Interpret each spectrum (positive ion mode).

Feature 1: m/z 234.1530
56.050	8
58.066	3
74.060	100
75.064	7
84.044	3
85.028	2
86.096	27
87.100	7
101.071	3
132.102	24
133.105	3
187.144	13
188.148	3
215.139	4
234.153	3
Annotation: Tentatively Ile-Thr, CCC(C)C(N)C(=O)NC(C(=O)O)C(C)O or a related isomer (C10H20N2O4, [M+H]+). Likely class: Carboxylic acids and derivatives. The selected precursor is its M+1 isotope peak. (p = 0.50). It comes off at 37 s.

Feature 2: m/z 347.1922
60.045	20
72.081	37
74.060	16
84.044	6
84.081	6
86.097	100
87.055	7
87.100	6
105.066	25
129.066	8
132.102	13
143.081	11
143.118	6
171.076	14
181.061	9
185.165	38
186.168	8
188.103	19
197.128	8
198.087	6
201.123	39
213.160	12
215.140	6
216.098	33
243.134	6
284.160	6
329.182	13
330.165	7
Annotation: Tentatively Ser-Gln-Ile, CCC(C)C(NC(=O)C(CCC(N)=O)NC(=O)C(N)CO)C(=O)O or a related isomer (C14H26N4O6, [M+H]+). Likely class: Carboxylic acids and derivatives. (p = 0.51). It comes off at 35 s.
Structure candidates for C14H26N4O6 [M+H]+, most likely first: 0.12 Ser-Gln-Ile, CCC(C)C(NC(=O)C(CCC(N)=O)NC(=O)C(N)CO)C(=O)O | 0.05 Gln-Ser-Ile, CCC(C)C(NC(=O)C(CO)NC(=O)C(N)CCC(N)=O)C(=O)O | 0.04 Ser-Gln-Leu, CC(C)CC(NC(=O)C(CCC(N)=O)NC(=O)C(N)CO)C(=O)O | 0.03 Gln-Ser-Leu, CC(C)CC(NC(=O)C(CO)NC(=O)C(N)CCC(N)=O)C(=O)O | 0.76 not listed
Fragment ions: m/z 330.165 C14H24N3O6+ (NH3 lost) | m/z 329.182 C14H25N4O5+ (H2O lost) | m/z 284.160 C13H22N3O4+ (CH5NO2 lost) | m/z 243.134 C11H19N2O4+ | m/z 216.098 C8H14N3O4+ | m/z 215.140 C10H19N2O3+ | m/z 213.160 C11H21N2O2+ | m/z 201.123 C9H17N2O3+ | m/z 198.087 C8H12N3O3+ | m/z 197.128 C10H17N2O2+ | m/z 188.103 C7H14N3O3+ | m/z 185.165 C10H21N2O+ | m/z 181.061 C8H9N2O3+ | m/z 171.076 C7H11N2O3+ | m/z 143.118 C7H15N2O+ | m/z 143.081 C6H11N2O2+ | m/z 132.102 C6H14NO2+ | m/z 129.066 C5H9N2O2+ | m/z 105.066 C3H9N2O2+ | m/z 87.055 C3H7N2O+ | m/z 86.097 C5H12N+ | m/z 84.081 C5H10N+ | m/z 84.044 C4H6NO+ | m/z 74.060 C3H8NO+ | m/z 72.081 C4H10N+ | m/z 60.045 C2H6NO+

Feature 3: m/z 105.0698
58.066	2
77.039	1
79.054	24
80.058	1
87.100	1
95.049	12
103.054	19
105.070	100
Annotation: Ion formula C8H9+; adduct and structure open. It comes off at 38 s.

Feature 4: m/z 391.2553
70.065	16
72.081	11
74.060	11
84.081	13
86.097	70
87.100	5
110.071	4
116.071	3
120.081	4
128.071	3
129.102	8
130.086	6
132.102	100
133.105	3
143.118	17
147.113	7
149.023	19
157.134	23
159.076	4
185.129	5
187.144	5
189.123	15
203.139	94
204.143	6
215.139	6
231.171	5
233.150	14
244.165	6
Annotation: By mass alone: 157.134 C8H17N2O+, 147.113 C6H15N2O2+, 143.118 C7H15N2O+, 132.102 C6H14NO2+, 130.086 C6H12NO2+, 129.102 C6H13N2O+, 86.097 C5H12N+, 84.081 C5H10N+, 74.060 C3H8NO+, 72.081 C4H10N+, 70.065 C4H8N+. Possible markers: 86.097 (leucine or isoleucine immonium), 70.065 (proline immonium). Formula candidates: C17H35N4O6+ (score 0.19, explains 94%). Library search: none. It comes off at 34 s.

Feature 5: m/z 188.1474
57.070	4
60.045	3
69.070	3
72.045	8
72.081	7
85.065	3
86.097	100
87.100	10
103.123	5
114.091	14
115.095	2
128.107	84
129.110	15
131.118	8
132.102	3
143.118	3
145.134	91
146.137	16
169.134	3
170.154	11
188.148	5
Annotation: C9H18N2O2, seen as [M+H]+; assigned to N-(5-acetamidopentyl)acetamide, CC(=O)NCCCCCNC(C)=O. Likely class: Carboxylic acids and derivatives. The selected precursor is its M+1 isotope peak. (p = 0.93). It comes off at 42 s.

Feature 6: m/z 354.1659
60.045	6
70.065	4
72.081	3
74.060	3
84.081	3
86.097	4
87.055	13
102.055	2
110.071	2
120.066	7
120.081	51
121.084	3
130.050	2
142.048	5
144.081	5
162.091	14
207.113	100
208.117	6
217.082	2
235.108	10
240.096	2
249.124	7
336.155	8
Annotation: Tentatively Ser-Phe-Thr, CC(O)C(NC(=O)C(Cc1ccccc1)NC(=O)C(N)CO)C(=O)O or a related isomer (C16H23N3O6, [M+H]+). Likely class: Polypeptides. (p = 0.54). It comes off at 43 s.
Structure candidates for C16H23N3O6 [M+H]+, most likely first: 0.54 Ser-Phe-Thr, CC(O)C(NC(=O)C(Cc1ccccc1)NC(=O)C(N)CO)C(=O)O | 0.04 Phe-Ser-Thr, CC(O)C(NC(=O)C(CO)NC(=O)C(N)Cc1ccccc1)C(=O)O | 0.42 not listed
Fragment ions: m/z 336.155 C16H22N3O5+ (H2O lost) | m/z 249.124 C13H17N2O3+ | m/z 235.108 C12H15N2O3+ | m/z 207.113 C11H15N2O2+ | m/z 162.091 C10H12NO+ | m/z 144.081 C10H10N+ | m/z 120.081 C8H10N+ | m/z 120.066 C4H10NO3+ | m/z 87.055 C3H7N2O+ | m/z 86.097 C5H12N+ | m/z 70.065 C4H8N+ | m/z 60.045 C2H6NO+

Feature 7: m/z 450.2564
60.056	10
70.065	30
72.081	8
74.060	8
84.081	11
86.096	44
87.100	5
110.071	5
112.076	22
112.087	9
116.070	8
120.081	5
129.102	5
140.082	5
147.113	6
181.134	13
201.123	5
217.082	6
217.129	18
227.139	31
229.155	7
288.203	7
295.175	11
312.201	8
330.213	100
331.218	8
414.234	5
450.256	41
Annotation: Tentative composition C18H36N5O8+. (p = 0.52). It comes off at 40 s.
Fragment ions: m/z 450.256 C18H36N5O8+ (precursor) | m/z 414.234 C18H32N5O6+ (2 H2O lost) | m/z 330.213 C14H28N5O4+ | m/z 312.201 C13H30NO7+ | m/z 295.175 C13H27O7+ | m/z 288.203 C12H26N5O3+ | m/z 229.155 C11H21N2O3+ | m/z 227.139 C11H19N2O3+ | m/z 217.129 C8H17N4O3+ | m/z 217.082 C8H13N2O5+ | m/z 201.123 C9H17N2O3+ | m/z 181.134 C10H17N2O+ | m/z 147.113 C6H15N2O2+ | m/z 140.082 C6H10N3O+ | m/z 129.102 C6H13N2O+ | m/z 120.081 C8H10N+ | m/z 116.070 C5H10NO2+ | m/z 112.087 C5H10N3+ | m/z 112.076 C6H10NO+ | m/z 110.071 C5H8N3+ | m/z 86.096 C5H12N+ | m/z 84.081 C5H10N+ | m/z 74.060 C3H8NO+ | m/z 72.081 C4H10N+ | m/z 70.065 C4H8N+

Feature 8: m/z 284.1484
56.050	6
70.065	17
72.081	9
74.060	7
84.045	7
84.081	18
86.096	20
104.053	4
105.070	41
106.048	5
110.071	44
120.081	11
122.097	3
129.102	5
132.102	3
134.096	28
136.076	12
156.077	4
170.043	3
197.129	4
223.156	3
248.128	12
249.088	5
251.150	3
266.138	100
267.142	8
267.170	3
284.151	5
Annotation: C14H22NO5+; most likely C14H21NO5 as [M+H]+. No structure assigned. (p = 0.90). It comes off at 39 s.
Fragment ions: m/z 284.151 C14H22NO5+ (precursor) | m/z 266.138 C14H20NO4+ (H2O lost) | m/z 248.128 C14H18NO3+ (2 H2O lost) | m/z 136.076 C8H10NO+ | m/z 134.096 C9H12N+ | m/z 120.081 C8H10N+ | m/z 105.070 C8H9+ | m/z 86.096 C5H12N+ | m/z 84.081 C5H10N+ | m/z 84.045 C4H6NO+ | m/z 74.060 C3H8NO+ | m/z 72.081 C4H10N+ | m/z 70.065 C4H8N+ | m/z 56.050 C3H6N+

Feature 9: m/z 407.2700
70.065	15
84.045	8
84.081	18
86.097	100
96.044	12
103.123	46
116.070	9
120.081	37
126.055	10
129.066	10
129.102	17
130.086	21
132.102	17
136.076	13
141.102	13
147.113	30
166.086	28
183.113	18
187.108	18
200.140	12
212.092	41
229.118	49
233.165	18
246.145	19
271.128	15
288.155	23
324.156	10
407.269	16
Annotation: By mass alone: 147.113 C6H15N2O2+, 141.102 C7H13N2O+, 136.076 C8H10NO+, 132.102 C6H14NO2+, 130.086 C6H12NO2+, 129.102 C6H13N2O+, 129.066 C5H9N2O2+, 126.055 C6H8NO2+, 120.081 C8H10N+, 116.070 C5H10NO2+, 103.123 C5H15N2+, 96.044 C5H6NO+, 86.097 C5H12N+, 84.081 C5H10N+, 84.045 C4H6NO+, 70.065 C4H8N+. Possible markers: 120.081 (phenylalanine immonium), 86.097 (leucine or isoleucine immonium), 84.081 (lysine or pipecolate immonium). No formula scored well. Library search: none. It comes off at 39 s.

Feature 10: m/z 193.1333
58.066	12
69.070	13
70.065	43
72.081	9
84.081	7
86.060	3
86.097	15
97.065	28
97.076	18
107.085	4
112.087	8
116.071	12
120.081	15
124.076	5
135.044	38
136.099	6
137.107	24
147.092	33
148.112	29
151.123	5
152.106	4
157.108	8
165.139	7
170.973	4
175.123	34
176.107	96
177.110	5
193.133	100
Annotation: Tentative composition C11H17N2O+. (p = 0.53). It comes off at 41 s.
Fragment ions: m/z 193.133 C11H17N2O+ (precursor) | m/z 176.107 C11H14NO+ (NH3 lost) | m/z 175.123 C11H15N2+ (H2O lost) | m/z 165.139 C10H17N2+ (CO lost) | m/z 152.106 C9H14NO+ (C2H3N lost) | m/z 151.123 C9H15N2+ (C2H2O lost) | m/z 148.112 C10H14N+ (CH3NO lost) | m/z 147.092 C9H11N2+ (C2H6O lost) | m/z 137.107 C8H13N2+ (C3H4O lost) | m/z 124.076 C7H10NO+ (C4H7N lost) | m/z 120.081 C8H10N+ (C3H7NO lost) | m/z 107.085 C8H11+ (C3H6N2O lost) | m/z 97.076 C5H9N2+ (C6H8O lost) | m/z 97.065 C6H9O+ (C5H8N2 lost) | m/z 86.097 C5H12N+ | m/z 84.081 C5H10N+ | m/z 72.081 C4H10N+ | m/z 70.065 C4H8N+ | m/z 69.070 C5H9+ | m/z 58.066 C3H8N+

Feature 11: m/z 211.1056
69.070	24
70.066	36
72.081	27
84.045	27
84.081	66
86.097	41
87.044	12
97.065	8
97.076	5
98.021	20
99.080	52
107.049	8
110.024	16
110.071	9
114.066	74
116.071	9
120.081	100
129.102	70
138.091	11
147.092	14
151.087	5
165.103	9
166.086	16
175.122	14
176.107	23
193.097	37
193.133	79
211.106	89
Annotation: C8H16N2NaO3+; most likely C8H16N2O3 as [M+Na]+. No structure assigned. A better scan would help confirm this. (p = 0.75). It comes off at 35 s.
Fragment ions: m/z 211.106 C8H16N2NaO3+ (precursor) | m/z 151.087 C8H11N2O+ (H5NaO2 lost) | m/z 138.091 C8H12NO+ (H4NNaO2 lost) | m/z 129.102 C6H13N2O+ (C2H3NaO2 lost) | m/z 120.081 C8H10N+ (H6NNaO3 lost) | m/z 110.024 C5H4NO2+ | m/z 107.049 C7H7O+ | m/z 99.080 C6H11O+ | m/z 98.021 C2H5NNaO2+ | m/z 97.076 C5H9N2+ | m/z 97.065 C6H9O+ | m/z 87.044 C4H7O2+ | m/z 86.097 C5H12N+ | m/z 84.081 C5H10N+ | m/z 84.045 C4H6NO+ | m/z 72.081 C4H10N+ | m/z 70.066 C4H8N+ | m/z 69.070 C5H9+

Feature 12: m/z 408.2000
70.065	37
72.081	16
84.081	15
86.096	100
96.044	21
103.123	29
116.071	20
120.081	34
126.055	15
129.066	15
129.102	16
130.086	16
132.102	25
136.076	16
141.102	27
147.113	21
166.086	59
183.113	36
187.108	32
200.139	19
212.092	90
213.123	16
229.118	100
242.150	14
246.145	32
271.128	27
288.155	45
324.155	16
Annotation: By mass alone: 147.113 C6H15N2O2+, 141.102 C7H13N2O+, 136.076 C8H10NO+, 132.102 C6H14NO2+, 130.086 C6H12NO2+, 129.102 C6H13N2O+, 129.066 C5H9N2O2+, 126.055 C6H8NO2+, 120.081 C8H10N+, 116.071 C5H10NO2+, 103.123 C5H15N2+, 96.044 C5H6NO+, 86.096 C5H12N+, 84.081 C5H10N+, 72.081 C4H10N+, 70.065 C4H8N+. Possible markers: 136.076 (tyrosine immonium), 120.081 (phenylalanine immonium), 86.096 (leucine or isoleucine immonium). No formula scored well. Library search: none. It comes off at 39 s.

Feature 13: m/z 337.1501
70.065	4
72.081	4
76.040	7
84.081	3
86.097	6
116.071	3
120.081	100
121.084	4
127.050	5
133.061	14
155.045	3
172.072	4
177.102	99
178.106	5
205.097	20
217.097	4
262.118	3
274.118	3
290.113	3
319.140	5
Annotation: Tentatively NCC(=O)NC(Cc1ccccc1)C(=O)NCC(=O)NCC(=O)O or a related isomer (C15H20N4O5, [M+H]+). Likely class: Polypeptides. (p = 0.67). It comes off at 40 s.
Structure candidates for C15H20N4O5 [M+H]+, most likely first: 0.67 NCC(=O)NC(Cc1ccccc1)C(=O)NCC(=O)NCC(=O)O | 0.33 not listed
Fragment ions: m/z 319.140 C15H19N4O4+ (H2O lost) | m/z 205.097 C11H13N2O2+ | m/z 177.102 C10H13N2O+ | m/z 133.061 C4H9N2O3+ | m/z 127.050 C5H7N2O2+ | m/z 120.081 C8H10N+ | m/z 86.097 C5H12N+ | m/z 76.040 C2H6NO2+ | m/z 70.065 C4H8N+

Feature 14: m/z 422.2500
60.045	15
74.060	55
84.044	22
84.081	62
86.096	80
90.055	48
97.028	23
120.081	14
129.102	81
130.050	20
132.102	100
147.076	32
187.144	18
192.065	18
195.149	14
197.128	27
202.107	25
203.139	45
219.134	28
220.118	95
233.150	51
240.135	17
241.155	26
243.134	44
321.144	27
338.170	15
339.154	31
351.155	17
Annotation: C18H36N3O8+; most likely C18H35N3O8 as [M+H]+. No structure assigned. A better scan would help confirm this. (p = 0.70). It comes off at 33 s.
Fragment ions: m/z 338.170 C16H24N3O5+ (C2H12O3 lost) | m/z 243.134 C11H19N2O4+ | m/z 241.155 C12H21N2O3+ | m/z 240.135 C13H20O4+• | m/z 233.150 C10H21N2O4+ | m/z 220.118 C9H18NO5+ | m/z 219.134 C9H19N2O4+ | m/z 203.139 C9H19N2O3+ | m/z 202.107 C9H16NO4+ | m/z 197.128 C10H17N2O2+ | m/z 195.149 C11H19N2O+ | m/z 192.065 C10H10NO3+ | m/z 187.144 C9H19N2O2+ | m/z 147.076 C5H11N2O3+ | m/z 132.102 C6H14NO2+ | m/z 130.050 C5H8NO3+ | m/z 129.102 C6H13N2O+ | m/z 120.081 C8H10N+ | m/z 97.028 C5H5O2+ | m/z 90.055 C3H8NO2+ | m/z 86.096 C5H12N+ | m/z 84.081 C5H10N+ | m/z 84.044 C4H6NO+ | m/z 74.060 C3H8NO+ | m/z 60.045 C2H6NO+

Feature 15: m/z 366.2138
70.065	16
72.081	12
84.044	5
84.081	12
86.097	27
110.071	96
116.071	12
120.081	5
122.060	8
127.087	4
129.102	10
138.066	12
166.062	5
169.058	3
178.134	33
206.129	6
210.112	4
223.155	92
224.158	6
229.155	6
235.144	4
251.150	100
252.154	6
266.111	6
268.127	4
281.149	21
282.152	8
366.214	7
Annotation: Tentatively CC(C)CC(N)C(=O)NC(Cc1cnc[nH]1)C(=O)N1CCCC1C(=O)O or a related isomer (C17H27N5O4, [M+H]+). (p = 0.52). It comes off at 37 s.
Structure candidates for C17H27N5O4 [M+H]+, most likely first: 0.04 CC(C)CC(N)C(=O)NC(Cc1cnc[nH]1)C(=O)N1CCCC1C(=O)O | 0.04 CC(C)CC(NC(=O)C(N)Cc1cnc[nH]1)C(=O)N1CCCC1C(=O)O | 0.04 CCC(C)C(NC(=O)C(N)Cc1cnc[nH]1)C(=O)N1CCCC1C(=O)O | 0.88 not listed
Fragment ions: m/z 366.214 C17H28N5O4+ (precursor) | m/z 281.149 C14H21N2O4+ (C3H7N3 lost) | m/z 251.150 C12H19N4O2+ | m/z 235.144 C13H19N2O2+ | m/z 229.155 C11H21N2O3+ | m/z 223.155 C11H19N4O+ | m/z 210.112 C11H16NO3+ | m/z 206.129 C11H16N3O+ | m/z 178.134 C10H16N3+ | m/z 166.062 C7H8N3O2+ | m/z 138.066 C6H8N3O+ | m/z 129.102 C6H13N2O+ | m/z 122.060 C7H8NO+ | m/z 120.081 C8H10N+ | m/z 116.071 C5H10NO2+ | m/z 110.071 C5H8N3+ | m/z 86.097 C5H12N+ | m/z 84.081 C5H10N+ | m/z 84.044 C4H6NO+ | m/z 72.081 C4H10N+ | m/z 70.065 C4H8N+

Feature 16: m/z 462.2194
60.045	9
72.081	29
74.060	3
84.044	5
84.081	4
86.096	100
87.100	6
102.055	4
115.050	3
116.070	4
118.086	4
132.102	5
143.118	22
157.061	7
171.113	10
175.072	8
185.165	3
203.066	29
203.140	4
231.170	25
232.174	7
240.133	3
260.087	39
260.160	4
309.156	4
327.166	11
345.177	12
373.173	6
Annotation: C18H32N5O9+; most likely C18H31N5O9 as [M+H]+. No structure assigned. (p = 0.80). It comes off at 41 s.
Fragment ions: m/z 373.173 C15H25N4O7+ (C3H7NO2 lost) | m/z 345.177 C14H25N4O6+ | m/z 260.087 C9H14N3O6+ | m/z 231.170 C11H23N2O3+ | m/z 203.140 C9H19N2O3+ | m/z 203.066 C7H11N2O5+ | m/z 175.072 C6H11N2O4+ | m/z 171.113 C8H15N2O2+ | m/z 157.061 C6H9N2O3+ | m/z 143.118 C7H15N2O+ | m/z 132.102 C6H14NO2+ | m/z 116.070 C5H10NO2+ | m/z 86.096 C5H12N+ | m/z 84.044 C4H6NO+ | m/z 72.081 C4H10N+ | m/z 60.045 C2H6NO+

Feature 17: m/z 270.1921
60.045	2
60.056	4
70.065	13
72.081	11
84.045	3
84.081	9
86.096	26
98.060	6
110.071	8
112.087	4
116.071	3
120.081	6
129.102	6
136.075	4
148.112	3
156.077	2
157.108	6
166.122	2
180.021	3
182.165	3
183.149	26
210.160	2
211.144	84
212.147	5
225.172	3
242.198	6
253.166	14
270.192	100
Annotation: Tentatively cyclo(L-Leu-Arg), CC(C)CC1NC(=O)C(CCCNC(=N)N)NC1=O or a related isomer (C12H23N5O2, [M+H]+). Likely class: Carboxylic acids and derivatives. (p = 0.50). It comes off at 39 s.
Structure candidates for C12H23N5O2 [M+H]+, most likely first: 0.36 cyclo(L-Leu-Arg), CC(C)CC1NC(=O)C(CCCNC(=N)N)NC1=O | 0.08 CCC(C)C1NC(=O)C(CCCNC(=N)N)NC1=O (in silico) | 0.56 not listed
Fragment ions: m/z 270.192 C12H24N5O2+ (precursor) | m/z 253.166 C12H21N4O2+ (NH3 lost) | m/z 242.198 C11H24N5O+ (CO lost) | m/z 211.144 C11H19N2O2+ (CH5N3 lost) | m/z 183.149 C10H19N2O+ (C2H5N3O lost) | m/z 182.165 C10H20N3+ (C2H4N2O2 lost) | m/z 157.108 C6H13N4O+ | m/z 136.075 C8H10NO+ | m/z 129.102 C6H13N2O+ | m/z 120.081 C8H10N+ | m/z 112.087 C5H10N3+ | m/z 110.071 C5H8N3+ | m/z 98.060 C5H8NO+ | m/z 86.096 C5H12N+ | m/z 84.081 C5H10N+ | m/z 72.081 C4H10N+ | m/z 70.065 C4H8N+

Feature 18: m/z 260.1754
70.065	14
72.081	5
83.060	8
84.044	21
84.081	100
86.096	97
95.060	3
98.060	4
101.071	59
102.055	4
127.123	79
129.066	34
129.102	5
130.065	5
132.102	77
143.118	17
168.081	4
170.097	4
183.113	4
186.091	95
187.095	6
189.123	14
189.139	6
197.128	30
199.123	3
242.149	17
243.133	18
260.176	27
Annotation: By mass alone: 127.123 C7H15N2+, 101.071 C4H9N2O+, 86.096 C5H12N+, 84.081 C5H10N+, 84.044 C4H6NO+, 83.060 C4H7N2+, 70.065 C4H8N+. Possible markers: 86.096 (leucine or isoleucine immonium), 84.081 (lysine or pipecolate immonium), 84.044 (glutamate or glutamine fragment). Formula candidates: C15H22N3O+ (score 0.27, explains 67%). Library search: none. It comes off at 41 s.

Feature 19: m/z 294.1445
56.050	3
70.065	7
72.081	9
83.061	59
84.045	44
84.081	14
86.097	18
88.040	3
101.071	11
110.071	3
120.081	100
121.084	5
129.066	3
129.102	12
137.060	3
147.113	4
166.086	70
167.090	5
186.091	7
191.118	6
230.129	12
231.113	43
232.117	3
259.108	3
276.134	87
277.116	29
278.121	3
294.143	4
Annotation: Tentatively Gln-Phe, NC(=O)CCC(N)C(=O)NC(Cc1ccccc1)C(=O)O or a related isomer (C14H19N3O4, [M+H]+). Likely class: Carboxylic acids and derivatives. (p = 0.68). It comes off at 43 s.
Structure candidates for C14H19N3O4 [M+H]+, most likely first: 0.68 Gln-Phe, NC(=O)CCC(N)C(=O)NC(Cc1ccccc1)C(=O)O | 0.32 not listed
Fragment ions: m/z 294.143 C14H20N3O4+ (precursor) | m/z 276.134 C14H18N3O3+ (H2O lost) | m/z 231.113 C13H15N2O2+ (CH5NO2 lost) | m/z 230.129 C13H16N3O+ (CH2O2 + H2O lost) | m/z 191.118 C11H15N2O+ | m/z 186.091 C12H12NO+ | m/z 166.086 C9H12NO2+ | m/z 129.102 C6H13N2O+ | m/z 120.081 C8H10N+ | m/z 101.071 C4H9N2O+ | m/z 86.097 C5H12N+ | m/z 84.081 C5H10N+ | m/z 84.045 C4H6NO+ | m/z 83.061 C4H7N2+ | m/z 72.081 C4H10N+ | m/z 70.065 C4H8N+

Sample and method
Sample origin: Homo sapiens
Mass spectrometer: Q Exactive
Preparation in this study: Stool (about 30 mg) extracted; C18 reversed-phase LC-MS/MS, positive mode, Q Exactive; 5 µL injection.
Material: feces
Clinical group: inflammatory bowel disease
Method: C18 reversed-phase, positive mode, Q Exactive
Dataset: SEED - Hyperbaric
Repository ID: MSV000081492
